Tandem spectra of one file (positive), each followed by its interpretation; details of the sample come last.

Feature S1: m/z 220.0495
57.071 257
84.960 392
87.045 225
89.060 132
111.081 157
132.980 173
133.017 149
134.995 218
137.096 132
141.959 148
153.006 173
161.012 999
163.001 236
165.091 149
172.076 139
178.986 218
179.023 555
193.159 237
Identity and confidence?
Likely calcium adduct ion: CaC7H13N2O2Na+. Confidence 0.53. RT = 372 s

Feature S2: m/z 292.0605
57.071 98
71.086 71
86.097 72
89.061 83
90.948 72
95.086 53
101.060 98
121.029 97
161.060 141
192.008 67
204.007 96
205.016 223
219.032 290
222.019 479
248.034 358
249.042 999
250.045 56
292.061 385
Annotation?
Small ions: 101.060 C5H9O2+, 89.061 C4H9O2+, 86.097 C5H12N+, 71.086 C5H11+, 57.071 C4H9+. Tentative formulas, best first: C9H14N3O6S+ (81% of fragment height). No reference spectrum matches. RT = 372 s

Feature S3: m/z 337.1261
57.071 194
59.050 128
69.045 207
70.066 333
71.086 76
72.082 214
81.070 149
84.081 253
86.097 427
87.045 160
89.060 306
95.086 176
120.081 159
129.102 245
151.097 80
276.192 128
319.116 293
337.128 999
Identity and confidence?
Neutral losses: H2O to 319.116. Tentative formulas, best first: C13H17N6O5+ (92% of fragment height); C12H21N2O9+ (92% of fragment height). The first would be C13H16N6O5 as [M+H]+. Assuming C13H17N6O5+: fragment formulas: 319.116 C13H15N6O4+, 129.102 C6H13N2O+, 120.081 C8H10N+, 95.086 C7H11+, 89.060 C4H9O2+, 87.045 C4H7O2+, 86.097 C5H12N+, 84.081 C5H10N+, 81.070 C6H9+, 72.082 C4H10N+, 71.086 C5H11+, 70.066 C4H8N+, 69.045 C3H5N2+, 59.050 C3H7O+, 57.071 C4H9+. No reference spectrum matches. RT = 373 s

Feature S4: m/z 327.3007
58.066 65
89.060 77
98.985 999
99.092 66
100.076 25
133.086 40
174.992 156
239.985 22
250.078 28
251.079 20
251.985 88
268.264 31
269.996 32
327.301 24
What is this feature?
Small ions: 99.092 C5H11N2+, 89.060 C4H9O2+, 58.066 C3H8N+. No formula scored well. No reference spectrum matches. RT = 373 s

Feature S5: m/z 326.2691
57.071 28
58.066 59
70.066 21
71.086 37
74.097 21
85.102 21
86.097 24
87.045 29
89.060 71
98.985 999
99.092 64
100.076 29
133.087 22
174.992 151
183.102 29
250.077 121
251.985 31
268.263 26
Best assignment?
Small ions: 99.092 C5H11N2+, 89.060 C4H9O2+, 58.066 C3H8N+. No formula scored well. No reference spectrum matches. RT = 374 s

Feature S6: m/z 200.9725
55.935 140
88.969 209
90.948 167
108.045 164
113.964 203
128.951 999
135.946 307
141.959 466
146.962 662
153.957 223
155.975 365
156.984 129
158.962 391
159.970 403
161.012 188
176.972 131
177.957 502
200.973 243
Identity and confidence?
Likely iron adduct ion: FeC5H7NO4+. Confidence 0.95. RT = 375 s

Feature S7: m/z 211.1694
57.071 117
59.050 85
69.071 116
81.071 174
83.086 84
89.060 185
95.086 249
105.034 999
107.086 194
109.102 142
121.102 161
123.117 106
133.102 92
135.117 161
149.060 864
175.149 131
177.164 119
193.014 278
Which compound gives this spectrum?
Ion C13H23O2+, likely [M+H]+ of C13H22O2; structure open. RT = 375 s

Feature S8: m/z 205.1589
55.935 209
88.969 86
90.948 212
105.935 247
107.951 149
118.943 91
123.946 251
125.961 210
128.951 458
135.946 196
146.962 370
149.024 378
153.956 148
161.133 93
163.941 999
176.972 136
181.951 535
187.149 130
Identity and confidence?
Tentative composition C14H21O+. This spectrum alone may not be enough to confirm it. Much of the strong signal is not assigned to this ion. RT = 375 s

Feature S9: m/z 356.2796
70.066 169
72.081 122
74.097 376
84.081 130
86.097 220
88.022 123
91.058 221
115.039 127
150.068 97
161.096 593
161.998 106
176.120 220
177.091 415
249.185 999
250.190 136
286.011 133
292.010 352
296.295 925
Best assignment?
Tentative composition C20H38NO4+. Confidence 0.53. RT = 376 s.
Fragment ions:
- m/z 177.091 C11H13O2+
- m/z 176.120 C12H16O+•
- m/z 161.096 C11H13O+
- m/z 115.039 C5H7O3+

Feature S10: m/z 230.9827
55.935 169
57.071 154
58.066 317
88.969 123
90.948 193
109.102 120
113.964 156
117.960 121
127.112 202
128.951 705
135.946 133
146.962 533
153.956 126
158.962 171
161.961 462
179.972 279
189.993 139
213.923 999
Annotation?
Reads as inorganic or metal-containing ion. Confidence 0.80. RT = 376 s

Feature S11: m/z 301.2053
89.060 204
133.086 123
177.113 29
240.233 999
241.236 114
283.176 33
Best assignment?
Tentative composition C12H30NO7+. What was isolated is the M+1 isotope of that ion. RT = 376 s

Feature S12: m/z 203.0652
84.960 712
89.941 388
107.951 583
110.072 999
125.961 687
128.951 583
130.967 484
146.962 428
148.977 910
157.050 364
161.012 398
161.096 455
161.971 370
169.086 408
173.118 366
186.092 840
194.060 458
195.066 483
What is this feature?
Small ions: 110.072 C5H8N3+. No formula scored well. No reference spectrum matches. RT = 377 s

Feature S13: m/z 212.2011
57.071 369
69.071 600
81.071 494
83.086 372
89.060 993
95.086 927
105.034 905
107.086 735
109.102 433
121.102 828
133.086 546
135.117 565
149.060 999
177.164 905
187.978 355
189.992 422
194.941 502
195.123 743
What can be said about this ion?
The ion is C13H26NO+. Confidence 0.96. RT = 377 s.
Fragment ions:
- m/z 177.164 C13H21+
- m/z 135.117 C10H15+
- m/z 109.102 C8H13+
- m/z 107.086 C8H11+
- m/z 95.086 C7H11+
- m/z 83.086 C6H11+
- m/z 81.071 C6H9+
- m/z 69.071 C5H9+
- m/z 57.071 C4H9+

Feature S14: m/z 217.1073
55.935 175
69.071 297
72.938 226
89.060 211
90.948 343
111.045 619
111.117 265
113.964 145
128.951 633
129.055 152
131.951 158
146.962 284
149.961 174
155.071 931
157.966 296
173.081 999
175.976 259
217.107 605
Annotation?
Tentative composition C10H17O5+. Confidence 0.59. RT = 377 s.
Fragment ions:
- m/z 217.107 C10H17O5+ precursor
- m/z 173.081 C8H13O4+
- m/z 155.071 C8H11O3+
- m/z 129.055 C6H9O3+
- m/z 111.117 C8H15+
- m/z 111.045 C6H7O2+
- m/z 89.060 C4H9O2+
- m/z 69.071 C5H9+

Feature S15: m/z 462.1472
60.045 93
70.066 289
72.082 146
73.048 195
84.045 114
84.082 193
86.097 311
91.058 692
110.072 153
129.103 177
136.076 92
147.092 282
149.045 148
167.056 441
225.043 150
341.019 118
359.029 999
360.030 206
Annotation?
Small ions: 149.045 C5H9O5+, 147.092 C9H11N2+, 129.103 C6H13N2O+, 110.072 C5H8N3+, 86.097 C5H12N+, 84.082 C5H10N+, 84.045 C4H6NO+, 72.082 C4H10N+, 70.066 C4H8N+, 60.045 C2H6NO+. No formula scored well. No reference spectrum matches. RT = 378 s

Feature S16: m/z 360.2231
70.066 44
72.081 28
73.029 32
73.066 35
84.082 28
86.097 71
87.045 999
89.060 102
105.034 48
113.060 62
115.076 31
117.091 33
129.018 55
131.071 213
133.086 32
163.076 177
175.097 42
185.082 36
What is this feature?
Small ions: 113.060 C6H9O2+, 89.060 C4H9O2+, 87.045 C4H7O2+, 86.097 C5H12N+. No formula scored well. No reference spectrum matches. RT = 378 s

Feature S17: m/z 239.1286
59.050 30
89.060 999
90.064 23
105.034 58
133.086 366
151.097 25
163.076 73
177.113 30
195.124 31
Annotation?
Tentative formulas, best first: C13H19O4+ (85% of fragment height). The first would be C13H18O4 as [M+H]+. Assuming C13H19O4+: assigned ions: 163.076 C10H11O2+, 133.086 C6H13O3+, 105.034 C7H5O+, 89.060 C4H9O2+. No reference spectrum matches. RT = 379 s

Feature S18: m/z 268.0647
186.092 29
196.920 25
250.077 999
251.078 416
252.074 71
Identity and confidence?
Tentative composition C12H14NO4S+. This scan alone may not settle the call. Much of the strong signal is not assigned to this ion. RT = 379 s

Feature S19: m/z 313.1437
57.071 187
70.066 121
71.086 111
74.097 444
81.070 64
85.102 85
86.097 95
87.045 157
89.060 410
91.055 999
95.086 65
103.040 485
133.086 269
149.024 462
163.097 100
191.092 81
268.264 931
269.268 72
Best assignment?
Small ions: 103.040 C4H7O3+, 95.086 C7H11+, 91.055 C7H7+, 89.060 C4H9O2+, 87.045 C4H7O2+, 86.097 C5H12N+, 85.102 C6H13+, 81.070 C6H9+, 74.097 C4H12N+, 71.086 C5H11+, 70.066 C4H8N+, 57.071 C4H9+. No formula scored well. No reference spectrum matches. RT = 379 s

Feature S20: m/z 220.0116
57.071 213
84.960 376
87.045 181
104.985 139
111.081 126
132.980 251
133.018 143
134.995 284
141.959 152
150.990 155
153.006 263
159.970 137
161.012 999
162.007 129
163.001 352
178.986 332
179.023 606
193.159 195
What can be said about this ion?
Likely calcium adduct ion: CaC3H8N4O5+. Confidence 0.59. RT = 379 s

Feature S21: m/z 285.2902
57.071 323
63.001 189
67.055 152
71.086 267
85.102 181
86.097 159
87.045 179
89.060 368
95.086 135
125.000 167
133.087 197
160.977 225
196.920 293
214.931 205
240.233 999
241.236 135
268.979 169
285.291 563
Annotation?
[M+H]+ of C17H36N2O; a weak lead is N-[3-(Dimethylamino)propyl]dodecanamide, CCCCCCCCCCCC(=O)NCCCN(C)C or something close to it. Confidence 0.57. RT = 380 s.
Fragment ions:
- m/z 285.291 C17H37N2O+ precursor
- m/z 240.233 C15H30NO+
- m/z 95.086 C7H11+
- m/z 86.097 C5H12N+
- m/z 85.102 C6H13+
- m/z 71.086 C5H11+
- m/z 67.055 C5H7+
- m/z 57.071 C4H9+
Chance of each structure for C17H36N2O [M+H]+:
- N-[3-(Dimethylamino)propyl]dodecanamide, CCCCCCCCCCCC(=O)NCCCN(C)C, p=0.31
- N-[2-(dimethylamino)ethyl]tridecanamide, CCCCCCCCCCCCC(=O)NCCN(C)C, p=0.05
- something else, p=0.64

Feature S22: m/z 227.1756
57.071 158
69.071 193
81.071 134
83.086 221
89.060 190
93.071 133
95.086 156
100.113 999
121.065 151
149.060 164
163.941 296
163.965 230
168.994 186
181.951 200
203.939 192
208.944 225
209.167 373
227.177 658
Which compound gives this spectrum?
Tentative composition C12H23N2O2+. Confidence 0.87. RT = 380 s.
Fragment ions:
- m/z 227.177 C12H23N2O2+ precursor
- m/z 209.167 C12H21N2O+
- m/z 121.065 C8H9O+
- m/z 100.113 C6H14N+
- m/z 95.086 C7H11+
- m/z 93.071 C7H9+
- m/z 83.086 C6H11+
- m/z 81.071 C6H9+
- m/z 69.071 C5H9+
- m/z 57.071 C4H9+
Chance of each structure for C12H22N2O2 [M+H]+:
- methyl 2-diazoundecanoate, CCCCCCCCCC(=[N+]=[N-])C(=O)OC, p=0.13
- something else, p=0.87

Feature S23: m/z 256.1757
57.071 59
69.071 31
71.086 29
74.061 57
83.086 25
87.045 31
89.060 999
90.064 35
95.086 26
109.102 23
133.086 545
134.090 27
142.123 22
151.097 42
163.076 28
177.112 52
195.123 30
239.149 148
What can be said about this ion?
Likely pentaethylene glycol, OCCOCCOCCOCCOCCO (C10H22O6, [M+NH4]+). Likely class: Organooxygen compounds. Confidence 0.88. RT = 380 s.
Fragment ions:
- m/z 239.149 C10H23O6+
- m/z 177.112 C8H17O4+ (piece *CCOCCOCCOCCO)
- m/z 151.097 C6H15O4+ (piece *OCCOCCOCCO)
- m/z 133.086 C6H13O3+ (piece *CCOCCOCCO)
- m/z 89.060 C4H9O2+ (piece *CCOCCO)
- m/z 57.071 C4H9+
Chance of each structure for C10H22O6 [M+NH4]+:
- pentaethylene glycol, OCCOCCOCCOCCOCCO, p=0.88
- something else, p=0.12

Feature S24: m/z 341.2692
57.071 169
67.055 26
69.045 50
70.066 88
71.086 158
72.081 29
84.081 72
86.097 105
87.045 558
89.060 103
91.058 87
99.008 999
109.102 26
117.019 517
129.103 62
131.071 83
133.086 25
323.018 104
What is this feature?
Small ions: 131.071 C6H11O3+, 99.008 C4H3O3+, 89.060 C4H9O2+, 87.045 C4H7O2+, 86.097 C5H12N+, 84.081 C5H10N+, 71.086 C5H11+, 70.066 C4H8N+, 69.045 C3H5N2+, 57.071 C4H9+. No formula scored well. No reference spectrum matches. RT = 381 s

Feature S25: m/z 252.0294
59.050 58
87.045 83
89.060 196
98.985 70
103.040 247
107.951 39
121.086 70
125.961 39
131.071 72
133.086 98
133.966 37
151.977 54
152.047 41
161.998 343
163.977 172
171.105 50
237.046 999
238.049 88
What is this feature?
Likely iron adduct ion: FeC7H16O6+. Confidence 0.76. RT = 381 s

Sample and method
Source given for the study: environmental samples
Material: fracking fluid
Method: amino acid targeted analysis
Dataset: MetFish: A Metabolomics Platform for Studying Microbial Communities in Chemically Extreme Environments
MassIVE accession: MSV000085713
